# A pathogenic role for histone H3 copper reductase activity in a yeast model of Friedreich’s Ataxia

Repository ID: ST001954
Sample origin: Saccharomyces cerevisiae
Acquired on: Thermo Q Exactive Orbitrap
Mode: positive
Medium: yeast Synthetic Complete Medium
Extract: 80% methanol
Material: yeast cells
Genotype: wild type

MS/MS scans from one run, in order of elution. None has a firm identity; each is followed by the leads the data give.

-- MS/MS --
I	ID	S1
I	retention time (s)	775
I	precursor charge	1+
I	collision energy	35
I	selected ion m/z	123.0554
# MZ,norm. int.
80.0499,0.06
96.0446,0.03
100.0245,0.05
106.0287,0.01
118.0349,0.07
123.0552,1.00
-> Best ion formula, uncertain: C6H7N2O+.

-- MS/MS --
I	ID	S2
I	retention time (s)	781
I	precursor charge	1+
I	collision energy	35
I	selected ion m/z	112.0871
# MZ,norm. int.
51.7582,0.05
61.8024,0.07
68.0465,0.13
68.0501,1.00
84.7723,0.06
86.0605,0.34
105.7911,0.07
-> Best ion formula, uncertain: C5H10N3+. Confidence 0.61.
Peaks:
- 68.0501 C4H6N+ (loss of CH4N2)
Structure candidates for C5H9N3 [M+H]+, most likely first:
- 11% Histamine, NCCc1c[nH]cn1
- 89% other

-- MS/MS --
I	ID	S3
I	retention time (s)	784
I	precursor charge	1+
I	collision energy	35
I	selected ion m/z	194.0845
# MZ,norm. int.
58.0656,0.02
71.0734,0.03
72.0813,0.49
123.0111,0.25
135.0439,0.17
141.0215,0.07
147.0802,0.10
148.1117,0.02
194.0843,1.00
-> Tentatively 3-[2-hydroxypropyl(methyl)amino]propane-1-sulfonic acid, CC(O)CN(C)CCCS(=O)(=O)O or a related isomer (C7H17NO4S, [M+H-H2O]+). Confidence 0.50.
Peaks:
- 58.0656 C3H8N+
- 72.0813 C4H10N+
- 123.0111 C3H7O3S+ (loss of C4H9N)
- 194.0843 C7H16NO3S+ (precursor)
Structure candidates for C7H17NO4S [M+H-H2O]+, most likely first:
- 27% 3-[2-hydroxypropyl(methyl)amino]propane-1-sulfonic acid, CC(O)CN(C)CCCS(=O)(=O)O
- 3% C[N+](C)(CCO)CCCS(=O)(=O)[O-]
- 70% other

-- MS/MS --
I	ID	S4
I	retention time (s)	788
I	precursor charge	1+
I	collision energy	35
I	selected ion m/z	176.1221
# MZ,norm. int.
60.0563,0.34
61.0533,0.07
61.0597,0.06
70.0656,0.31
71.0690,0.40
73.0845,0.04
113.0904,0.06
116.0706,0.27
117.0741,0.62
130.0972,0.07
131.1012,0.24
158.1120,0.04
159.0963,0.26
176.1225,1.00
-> Composition C6H15N4O2+; not identified further. The selected precursor is its M+1 isotope peak.

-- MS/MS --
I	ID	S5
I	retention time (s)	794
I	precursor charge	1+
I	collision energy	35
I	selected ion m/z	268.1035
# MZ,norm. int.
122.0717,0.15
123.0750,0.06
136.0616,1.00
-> Tentatively Adenosine, Nc1ncnc2c1ncn2C1OC(CO)C(O)C1O or a related isomer (C10H13N5O4, [M+H]+). Confidence 0.59.
Peaks:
- 122.0717 C6H8N3+
- 136.0616 C5H6N5+
Structure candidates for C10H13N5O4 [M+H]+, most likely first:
- 14% Adenosine, Nc1ncnc2c1ncn2C1OC(CO)C(O)C1O
- 86% other

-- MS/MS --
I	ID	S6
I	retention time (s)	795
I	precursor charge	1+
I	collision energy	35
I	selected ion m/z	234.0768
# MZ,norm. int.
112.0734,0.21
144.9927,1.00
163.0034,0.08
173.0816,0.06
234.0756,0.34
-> Likely formula C7H17NO4S ([M+Na]+, ion C7H17NNaO4S+). Confidence 0.87.
Peaks:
- 112.0734 C4H11NNaO+
- 144.9927 C3H6NaO3S+ (loss of C4H11NO)
- 163.0034 C3H8NaO4S+ (loss of C4H9N)
- 234.0756 C7H17NNaO4S+ (precursor)
Structure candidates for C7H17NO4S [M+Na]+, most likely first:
- 32% C[N+](C)(CCO)CCCS(=O)(=O)[O-]
- 68% other

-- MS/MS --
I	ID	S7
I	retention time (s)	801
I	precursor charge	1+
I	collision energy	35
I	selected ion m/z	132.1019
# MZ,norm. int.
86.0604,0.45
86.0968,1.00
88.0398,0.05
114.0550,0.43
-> Likely formula C6H13NO2 ([M+H]+, ion C6H14NO2+). Likely class: Carboxylic acids and derivatives. Confidence 0.82. The spectrum may be mixed.
Peaks:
- 86.0604 C4H8NO+ (loss of C2H6O)
- 86.0968 C5H12N+ (loss of CH2O2)
- 88.0398 C3H6NO2+ (loss of C3H8)
Structure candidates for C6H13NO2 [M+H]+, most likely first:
- 9% Leucine, CC(C)CC(N)C(=O)O
- 6% Isoleucine, CCC(C)C(N)C(=O)O
- 3% 2-(propylamino)propanoic acid, CCCNC(C)C(=O)O
- 82% other

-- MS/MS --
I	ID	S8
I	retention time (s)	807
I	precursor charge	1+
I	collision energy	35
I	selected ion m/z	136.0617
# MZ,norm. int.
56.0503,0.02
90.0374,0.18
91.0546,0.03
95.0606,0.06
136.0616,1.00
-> Best ion formula, uncertain: C5H6N5+. The spectrum may be mixed.

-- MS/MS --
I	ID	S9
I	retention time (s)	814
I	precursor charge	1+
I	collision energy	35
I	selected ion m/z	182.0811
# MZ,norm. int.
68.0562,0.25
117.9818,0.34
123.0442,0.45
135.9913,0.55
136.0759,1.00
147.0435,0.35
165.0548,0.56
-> Tentatively Tyrosine, NC(Cc1ccc(O)cc1)C(=O)O or a related isomer (C9H11NO3, [M+H]+). Likely class: Carboxylic acids and derivatives. Confidence 0.63. The spectrum may be mixed.
Peaks:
- 123.0442 C7H7O2+ (loss of C2H5NO)
- 136.0759 C8H10NO+ (loss of CH2O2)
- 147.0435 C9H7O2+ (loss of H2O + NH3)
- 165.0548 C9H9O3+ (loss of NH3)
Structure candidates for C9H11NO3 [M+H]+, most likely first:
- 36% Tyrosine, NC(Cc1ccc(O)cc1)C(=O)O
- 4% 2-[(2-hydroxyphenyl)methylamino]acetic acid, O=C(O)CNCc1ccccc1O
- 60% other

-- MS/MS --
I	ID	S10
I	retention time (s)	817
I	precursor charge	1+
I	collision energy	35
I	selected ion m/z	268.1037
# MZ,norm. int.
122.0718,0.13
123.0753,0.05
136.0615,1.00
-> Tentatively Adenosine, Nc1ncnc2c1ncn2C1OC(CO)C(O)C1O or a related isomer (C10H13N5O4, [M+H]+). Confidence 0.54.
Peaks:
- 122.0718 C6H8N3+
- 136.0615 C5H6N5+
Structure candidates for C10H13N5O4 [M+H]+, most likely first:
- 19% Adenosine, Nc1ncnc2c1ncn2C1OC(CO)C(O)C1O
- 81% other

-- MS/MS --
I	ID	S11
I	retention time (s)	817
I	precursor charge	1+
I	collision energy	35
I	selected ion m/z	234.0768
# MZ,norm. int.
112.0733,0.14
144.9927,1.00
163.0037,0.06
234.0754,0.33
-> Likely formula C7H17NO4S ([M+Na]+, ion C7H17NNaO4S+). Likely class: Organic sulfonic acids and derivatives. Confidence 0.87.
Peaks:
- 112.0733 C4H11NNaO+
- 144.9927 C3H6NaO3S+ (loss of C4H11NO)
- 163.0037 C3H8NaO4S+ (loss of C4H9N)
- 234.0754 C7H17NNaO4S+ (precursor)
Structure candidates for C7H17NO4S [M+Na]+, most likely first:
- 32% C[N+](C)(CCO)CCCS(=O)(=O)[O-]
- 68% other

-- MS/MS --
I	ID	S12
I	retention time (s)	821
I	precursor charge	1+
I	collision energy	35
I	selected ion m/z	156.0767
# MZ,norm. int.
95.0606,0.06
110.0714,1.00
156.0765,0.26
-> Likely histidine, NC(Cc1c[nH]cn1)C(=O)O or a close isomer (C6H9N3O2, [M+H]+). Likely class: Carboxylic acids and derivatives. Confidence 0.78.
Peaks:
- 95.0606 C5H7N2+ (loss of CH3NO2)
- 110.0714 C5H8N3+ (loss of CH2O2)
- 156.0765 C6H10N3O2+ (precursor)
Structure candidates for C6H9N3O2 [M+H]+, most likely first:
- 49% histidine, NC(Cc1c[nH]cn1)C(=O)O
- 51% other

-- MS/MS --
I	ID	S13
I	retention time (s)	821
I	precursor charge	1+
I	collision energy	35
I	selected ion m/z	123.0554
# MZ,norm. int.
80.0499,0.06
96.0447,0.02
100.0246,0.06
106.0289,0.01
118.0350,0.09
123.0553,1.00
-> Best ion formula, uncertain: C6H7N2O+.

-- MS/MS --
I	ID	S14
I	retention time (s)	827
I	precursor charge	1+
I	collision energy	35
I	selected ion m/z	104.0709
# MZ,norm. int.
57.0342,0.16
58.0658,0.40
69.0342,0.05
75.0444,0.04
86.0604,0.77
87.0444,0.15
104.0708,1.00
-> Tentatively 3-aminoisobutanoic acid, CC(CN)C(=O)O or a related isomer (C4H9NO2, [M+H]+). Confidence 0.68.
Peaks:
- 57.0342 C3H5O+ (loss of CH5NO)
- 58.0658 C3H8N+ (loss of CH2O2)
- 69.0342 C4H5O+ (loss of H2O + NH3)
- 75.0444 C3H7O2+ (loss of CH3N)
- 86.0604 C4H8NO+ (loss of H2O)
- 87.0444 C4H7O2+ (loss of NH3)
- 104.0708 C4H10NO2+ (precursor)
Structure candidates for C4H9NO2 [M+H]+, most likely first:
- 39% 3-aminoisobutanoic acid, CC(CN)C(=O)O
- 61% other

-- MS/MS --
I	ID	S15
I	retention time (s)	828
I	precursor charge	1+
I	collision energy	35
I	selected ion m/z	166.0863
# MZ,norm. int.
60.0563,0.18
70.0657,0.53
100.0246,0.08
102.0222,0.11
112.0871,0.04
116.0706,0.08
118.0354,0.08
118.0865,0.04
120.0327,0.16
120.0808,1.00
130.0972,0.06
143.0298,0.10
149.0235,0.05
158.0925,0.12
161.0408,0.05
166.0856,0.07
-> Likely formula C9H11NO2 ([M+H]+, ion C9H12NO2+). Confidence 0.80. The spectrum may be mixed.
Peaks:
- 70.0657 C4H8N+ (loss of C5H4O2)
- 116.0706 C5H10NO2+ (loss of C4H2)
- 120.0808 C8H10N+ (loss of CH2O2)
- 166.0856 C9H12NO2+ (precursor)

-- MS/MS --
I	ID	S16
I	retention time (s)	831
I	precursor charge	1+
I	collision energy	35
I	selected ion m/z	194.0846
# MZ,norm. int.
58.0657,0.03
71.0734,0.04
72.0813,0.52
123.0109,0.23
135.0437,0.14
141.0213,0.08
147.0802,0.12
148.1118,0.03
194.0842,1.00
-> Tentatively 3-[2-hydroxypropyl(methyl)amino]propane-1-sulfonic acid, CC(O)CN(C)CCCS(=O)(=O)O or a related isomer (C7H17NO4S, [M+H-H2O]+). Confidence 0.50.
Peaks:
- 58.0657 C3H8N+
- 72.0813 C4H10N+
- 123.0109 C3H7O3S+ (loss of C4H9N)
- 194.0842 C7H16NO3S+ (precursor)
Structure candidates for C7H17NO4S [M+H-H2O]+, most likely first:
- 27% 3-[2-hydroxypropyl(methyl)amino]propane-1-sulfonic acid, CC(O)CN(C)CCCS(=O)(=O)O
- 3% C[N+](C)(CCO)CCCS(=O)(=O)[O-]
- 70% other

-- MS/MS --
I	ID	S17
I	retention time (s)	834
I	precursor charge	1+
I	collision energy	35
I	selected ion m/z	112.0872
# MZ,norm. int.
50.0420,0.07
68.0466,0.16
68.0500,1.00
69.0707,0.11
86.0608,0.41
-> Best ion formula, uncertain: C5H10N3+. Confidence 0.61.
Peaks:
- 68.0500 C4H6N+ (loss of CH4N2)
Structure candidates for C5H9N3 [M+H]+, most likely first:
- 11% Histamine, NCCc1c[nH]cn1
- 89% other

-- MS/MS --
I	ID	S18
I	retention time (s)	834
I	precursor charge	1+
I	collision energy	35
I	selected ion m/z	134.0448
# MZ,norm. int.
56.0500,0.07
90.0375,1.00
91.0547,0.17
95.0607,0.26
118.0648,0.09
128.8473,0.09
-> Best ion formula, uncertain: C4H8NO4+. Some main peaks are unassigned, so the spectrum may be mixed.

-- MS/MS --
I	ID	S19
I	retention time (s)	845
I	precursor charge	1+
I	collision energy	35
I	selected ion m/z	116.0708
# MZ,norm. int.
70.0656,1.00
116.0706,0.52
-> Likely formula C5H9NO2 ([M+H]+, ion C5H10NO2+). Likely class: Carboxylic acids and derivatives. Confidence 0.77.
Peaks:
- 70.0656 C4H8N+ (loss of CH2O2)
- 116.0706 C5H10NO2+ (precursor)
Structure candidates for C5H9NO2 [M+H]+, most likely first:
- 32% Proline, O=C(O)C1CCCN1
- 4% Allylglycine, C=CCC(N)C(=O)O
- 64% other

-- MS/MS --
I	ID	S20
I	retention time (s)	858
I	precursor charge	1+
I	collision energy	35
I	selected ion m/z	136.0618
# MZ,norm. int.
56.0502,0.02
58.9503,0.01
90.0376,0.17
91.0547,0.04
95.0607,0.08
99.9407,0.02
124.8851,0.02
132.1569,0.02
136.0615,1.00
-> Best ion formula, uncertain: C5H6N5+.

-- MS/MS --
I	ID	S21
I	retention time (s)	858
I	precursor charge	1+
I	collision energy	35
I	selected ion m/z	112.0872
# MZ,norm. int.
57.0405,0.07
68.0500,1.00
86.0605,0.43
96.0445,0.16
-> Likely formula C5H9N3 ([M+H]+, ion C5H10N3+). Confidence 0.84.
Peaks:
- 68.0500 C4H6N+ (loss of CH4N2)
Structure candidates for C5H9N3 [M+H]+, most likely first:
- 24% Histamine, NCCc1c[nH]cn1
- 76% other

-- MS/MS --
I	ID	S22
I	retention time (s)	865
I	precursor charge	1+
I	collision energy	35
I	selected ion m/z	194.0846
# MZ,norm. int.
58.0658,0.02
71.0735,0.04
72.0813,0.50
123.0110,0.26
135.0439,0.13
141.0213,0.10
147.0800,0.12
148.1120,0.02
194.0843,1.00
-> Tentatively 3-[2-hydroxypropyl(methyl)amino]propane-1-sulfonic acid, CC(O)CN(C)CCCS(=O)(=O)O or a related isomer (C7H17NO4S, [M+H-H2O]+). Confidence 0.50.
Peaks:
- 58.0658 C3H8N+
- 72.0813 C4H10N+
- 123.0110 C3H7O3S+ (loss of C4H9N)
- 194.0843 C7H16NO3S+ (precursor)
Structure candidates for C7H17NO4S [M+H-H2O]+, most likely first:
- 27% 3-[2-hydroxypropyl(methyl)amino]propane-1-sulfonic acid, CC(O)CN(C)CCCS(=O)(=O)O
- 3% C[N+](C)(CCO)CCCS(=O)(=O)[O-]
- 70% other

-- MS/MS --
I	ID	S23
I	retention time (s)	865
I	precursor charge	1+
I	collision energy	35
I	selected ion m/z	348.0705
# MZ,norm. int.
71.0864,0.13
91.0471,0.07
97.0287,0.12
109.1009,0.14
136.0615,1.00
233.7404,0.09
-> Tentatively adenosine 5'-monophosphate, Nc1ncnc2c1ncn2C1OC(COP(=O)(O)O)C(O)C1O or a related isomer (C10H14N5O7P, [M+H]+). Confidence 0.53.
Peaks:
- 71.0864 C5H11+
- 97.0287 C5H5O2+
Structure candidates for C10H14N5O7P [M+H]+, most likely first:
- 48% adenosine 5'-monophosphate, Nc1ncnc2c1ncn2C1OC(COP(=O)(O)O)C(O)C1O
- 15% 2'-Deoxyguanosine 5'-monophosphate, Nc1nc(O)c2ncn(C3CC(O)C(COP(=O)(O)O)O3)c2n1
- 6% 3'-AMP, Nc1ncnc2c1ncn2C1OC(CO)C(OP(=O)(O)O)C1O
- 5% 2'-Adenylic acid, Nc1ncnc2c1ncn2C1OC(CO)C(O)C1OP(=O)(O)O
- 26% other

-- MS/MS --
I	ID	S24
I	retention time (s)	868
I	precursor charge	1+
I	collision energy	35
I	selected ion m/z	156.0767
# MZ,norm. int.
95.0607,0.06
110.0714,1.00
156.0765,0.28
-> Likely histidine, NC(Cc1c[nH]cn1)C(=O)O or a close isomer (C6H9N3O2, [M+H]+). Confidence 0.78.
Peaks:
- 95.0607 C5H7N2+ (loss of CH3NO2)
- 110.0714 C5H8N3+ (loss of CH2O2)
- 156.0765 C6H10N3O2+ (precursor)
Structure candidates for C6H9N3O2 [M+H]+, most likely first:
- 49% histidine, NC(Cc1c[nH]cn1)C(=O)O
- 51% other

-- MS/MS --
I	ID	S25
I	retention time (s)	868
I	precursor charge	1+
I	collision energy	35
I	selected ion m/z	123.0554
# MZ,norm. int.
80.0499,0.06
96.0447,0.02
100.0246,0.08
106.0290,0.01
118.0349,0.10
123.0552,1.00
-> Best ion formula, uncertain: C6H7N2O+.
